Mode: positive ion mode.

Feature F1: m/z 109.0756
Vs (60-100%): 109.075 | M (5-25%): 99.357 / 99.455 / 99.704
Ion formula probably C6H9N2+. May be an in-source fragment. Eluted at 14.4 min.

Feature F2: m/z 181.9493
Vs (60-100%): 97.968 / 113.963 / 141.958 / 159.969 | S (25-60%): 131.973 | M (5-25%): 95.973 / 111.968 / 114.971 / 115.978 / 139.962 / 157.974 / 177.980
Likely inorganic or metal-containing ion. Confidence 0.80. Eluted at 15.0 min.

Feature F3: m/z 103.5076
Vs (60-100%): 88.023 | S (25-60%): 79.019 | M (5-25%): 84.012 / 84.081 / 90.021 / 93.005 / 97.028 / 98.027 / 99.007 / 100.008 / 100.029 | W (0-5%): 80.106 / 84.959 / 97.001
Formula: undetermined. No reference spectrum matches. Eluted at 15.0 min.

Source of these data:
Species: Mus musculus
Acquired on: maXis
Project: CalTech murine model autism study
Keywords: mouse, autism, fecal, brain, placenta, intestine
